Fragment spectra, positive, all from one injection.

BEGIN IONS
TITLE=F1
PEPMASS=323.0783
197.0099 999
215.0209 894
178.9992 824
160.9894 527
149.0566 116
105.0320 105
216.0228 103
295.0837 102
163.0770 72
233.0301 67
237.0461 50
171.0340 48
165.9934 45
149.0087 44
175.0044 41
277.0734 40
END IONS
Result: Reads as metal adduct ion. Confidence 0.71. tR 4.6 min.

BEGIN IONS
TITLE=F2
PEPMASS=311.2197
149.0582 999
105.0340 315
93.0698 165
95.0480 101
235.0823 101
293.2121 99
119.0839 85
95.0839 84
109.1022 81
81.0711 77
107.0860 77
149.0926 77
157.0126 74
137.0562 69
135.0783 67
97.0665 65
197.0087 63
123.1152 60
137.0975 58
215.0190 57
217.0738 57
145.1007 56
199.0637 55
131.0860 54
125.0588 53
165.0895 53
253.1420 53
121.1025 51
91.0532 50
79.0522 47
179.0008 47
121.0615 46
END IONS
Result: Low-mass fragments fit 109.1022 C8H13+, 107.0860 C8H11+, 93.0698 C7H9+. No formula scored well. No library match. tR 4.9 min.

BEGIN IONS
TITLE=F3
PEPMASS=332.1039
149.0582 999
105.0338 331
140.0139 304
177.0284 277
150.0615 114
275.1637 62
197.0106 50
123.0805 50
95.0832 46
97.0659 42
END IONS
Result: Formula candidates: C19H14N3O3+ 0.12. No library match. tR 5.0 min.

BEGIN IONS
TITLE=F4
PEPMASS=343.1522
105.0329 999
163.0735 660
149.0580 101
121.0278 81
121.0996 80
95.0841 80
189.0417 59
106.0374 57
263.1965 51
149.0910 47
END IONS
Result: Tentatively Di(propylene glycol) dibenzoate, CC(COCC(C)OC(=O)c1ccccc1)OC(=O)c1ccccc1 (C20H22O5, [M+H]+). A better scan would help confirm this. Confidence 0.51. tR 5.1 min.
Chance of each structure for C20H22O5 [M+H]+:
0.51 Di(propylene glycol) dibenzoate, CC(COCC(C)OC(=O)c1ccccc1)OC(=O)c1ccccc1
0.09 2-(2-benzoyloxypropoxy)propyl benzoate, CC(COC(=O)c1ccccc1)OCC(C)OC(=O)c1ccccc1
0.08 3-(3-benzoyloxypropoxy)propyl benzoate, O=C(OCCCOCCCOC(=O)c1ccccc1)c1ccccc1
0.07 2-(1-benzoyloxypropan-2-yloxy)propyl benzoate, CC(COC(=O)c1ccccc1)OC(C)COC(=O)c1ccccc1
0.25 something else
Fragment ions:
105.0329 C7H5O+
121.0278 C7H5O2+

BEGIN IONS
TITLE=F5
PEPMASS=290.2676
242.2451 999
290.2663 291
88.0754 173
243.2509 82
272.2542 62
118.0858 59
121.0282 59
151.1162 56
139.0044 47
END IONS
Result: Low-mass fragments fit 118.0858 C5H12NO2+, 88.0754 C4H10NO+. No formula scored well. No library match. tR 5.2 min.

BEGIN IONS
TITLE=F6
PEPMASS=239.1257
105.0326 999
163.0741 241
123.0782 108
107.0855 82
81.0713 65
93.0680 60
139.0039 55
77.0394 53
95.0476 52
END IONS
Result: Tentative composition C11H20NaO4+. This spectrum alone may not be enough to confirm it. Confidence 0.58. tR 5.4 min.
Fragment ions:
77.0394 C6H5+
95.0476 C4H8NaO+
105.0326 C7H5O+
107.0855 C8H11+
123.0782 C6H12NaO+

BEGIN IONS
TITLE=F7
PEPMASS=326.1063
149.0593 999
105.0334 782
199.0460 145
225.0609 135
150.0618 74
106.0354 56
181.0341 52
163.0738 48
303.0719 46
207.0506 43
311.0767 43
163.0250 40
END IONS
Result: Formula candidates: C9H21NNaO10+ 0.13. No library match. tR 6.0 min.

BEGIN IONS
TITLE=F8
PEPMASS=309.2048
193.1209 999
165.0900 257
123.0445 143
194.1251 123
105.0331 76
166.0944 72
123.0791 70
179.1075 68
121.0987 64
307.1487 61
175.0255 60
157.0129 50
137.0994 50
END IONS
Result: Tentative composition C18H29O4+. Another ion of the same compound would help confirm this. tR 6.4 min.

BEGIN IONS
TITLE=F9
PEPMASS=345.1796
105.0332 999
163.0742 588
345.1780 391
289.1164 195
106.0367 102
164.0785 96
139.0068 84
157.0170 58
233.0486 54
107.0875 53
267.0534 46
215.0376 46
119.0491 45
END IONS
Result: Tentatively butyl 3-dibutoxyphosphorylpropanoate, CCCCOC(=O)CCP(=O)(OCCCC)OCCCC (C15H31O5P, [M+Na]+). Another ion of the same compound would help confirm this. Confidence 0.64. tR 6.4 min.
Fragment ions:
105.0332 C7H5O+
119.0491 C8H7O+
163.0742 C10H11O2+
289.1164 C11H23NaO5P+ loss of C4H8
345.1780 C15H31NaO5P+ precursor

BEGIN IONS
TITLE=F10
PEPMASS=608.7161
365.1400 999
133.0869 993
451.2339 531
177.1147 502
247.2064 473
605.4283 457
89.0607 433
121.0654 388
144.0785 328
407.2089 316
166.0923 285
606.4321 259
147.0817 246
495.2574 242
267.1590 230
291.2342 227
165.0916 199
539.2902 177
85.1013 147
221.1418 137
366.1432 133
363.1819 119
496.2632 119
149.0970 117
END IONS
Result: Low-mass fragments fit 149.0970 C10H13O+, 121.0654 C8H9O+, 89.0607 C4H9O2+, 85.1013 C6H13+. No formula scored well. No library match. tR 6.8 min.

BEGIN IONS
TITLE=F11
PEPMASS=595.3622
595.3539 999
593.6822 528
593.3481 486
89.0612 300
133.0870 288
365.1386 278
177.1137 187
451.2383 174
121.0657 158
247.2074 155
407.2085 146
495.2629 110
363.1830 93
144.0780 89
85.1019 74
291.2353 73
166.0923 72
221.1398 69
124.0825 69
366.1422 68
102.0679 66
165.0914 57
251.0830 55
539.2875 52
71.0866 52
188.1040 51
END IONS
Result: Low-mass fragments fit 121.0657 C8H9O+, 85.1019 C6H13+, 71.0866 C5H11+. No formula scored well. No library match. tR 6.8 min.

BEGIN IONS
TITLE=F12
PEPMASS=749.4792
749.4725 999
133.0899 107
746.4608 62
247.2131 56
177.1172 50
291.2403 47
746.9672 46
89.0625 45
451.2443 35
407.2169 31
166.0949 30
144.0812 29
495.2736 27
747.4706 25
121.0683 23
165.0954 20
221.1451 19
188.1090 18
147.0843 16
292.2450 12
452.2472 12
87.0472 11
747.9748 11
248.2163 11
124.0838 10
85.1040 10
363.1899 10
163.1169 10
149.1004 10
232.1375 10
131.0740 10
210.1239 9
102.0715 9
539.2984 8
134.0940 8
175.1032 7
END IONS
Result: Low-mass fragments fit 144.0812 C10H10N+. No formula scored well. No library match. tR 6.9 min.

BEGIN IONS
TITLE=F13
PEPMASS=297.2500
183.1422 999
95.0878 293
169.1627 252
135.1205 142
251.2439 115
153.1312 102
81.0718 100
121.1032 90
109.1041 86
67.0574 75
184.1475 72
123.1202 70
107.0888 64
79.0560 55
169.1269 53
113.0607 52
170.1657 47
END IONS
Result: Losses from the precursor: CH2O2 to 251.2439. No formula scored well. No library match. tR 7.0 min.

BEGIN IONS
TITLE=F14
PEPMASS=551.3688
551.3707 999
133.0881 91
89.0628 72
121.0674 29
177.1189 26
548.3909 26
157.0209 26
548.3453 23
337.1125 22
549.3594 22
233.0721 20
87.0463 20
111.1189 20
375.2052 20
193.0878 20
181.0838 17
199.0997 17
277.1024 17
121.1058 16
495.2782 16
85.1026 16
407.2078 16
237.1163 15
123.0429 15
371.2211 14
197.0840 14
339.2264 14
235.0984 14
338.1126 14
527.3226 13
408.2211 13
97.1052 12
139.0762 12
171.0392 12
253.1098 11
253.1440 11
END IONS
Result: Low-mass fragments fit 171.0392 C6H7N2O4+, 139.0762 C8H11O2+. No formula scored well. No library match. tR 7.1 min.

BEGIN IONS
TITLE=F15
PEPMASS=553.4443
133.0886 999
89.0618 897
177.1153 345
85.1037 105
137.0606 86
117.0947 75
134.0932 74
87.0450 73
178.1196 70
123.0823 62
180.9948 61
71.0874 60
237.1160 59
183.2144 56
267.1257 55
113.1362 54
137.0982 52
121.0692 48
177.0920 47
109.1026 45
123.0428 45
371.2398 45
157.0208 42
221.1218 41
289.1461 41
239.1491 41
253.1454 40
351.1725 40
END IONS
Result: Low-mass fragments fit 137.0606 C8H9O2+, 87.0450 C4H7O2+. No formula scored well. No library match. tR 7.5 min.

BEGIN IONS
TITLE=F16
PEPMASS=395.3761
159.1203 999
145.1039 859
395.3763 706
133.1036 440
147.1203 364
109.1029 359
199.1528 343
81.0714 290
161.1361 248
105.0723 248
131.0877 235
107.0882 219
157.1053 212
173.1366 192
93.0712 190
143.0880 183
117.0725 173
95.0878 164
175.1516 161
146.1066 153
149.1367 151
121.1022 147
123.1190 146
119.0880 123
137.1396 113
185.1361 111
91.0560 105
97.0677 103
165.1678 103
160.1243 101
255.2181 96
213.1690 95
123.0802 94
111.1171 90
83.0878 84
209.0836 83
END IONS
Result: Low-mass fragments fit 121.1022 C9H13+, 111.1171 C8H15+. No formula scored well. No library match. tR 7.8 min.

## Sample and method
Sample origin: Homo sapiens
MS platform: maXis
Run details: clinical group: preterm infant; method: C18 RP-UHPLC, positive mode, Bruker maXis; material: infant stool
Data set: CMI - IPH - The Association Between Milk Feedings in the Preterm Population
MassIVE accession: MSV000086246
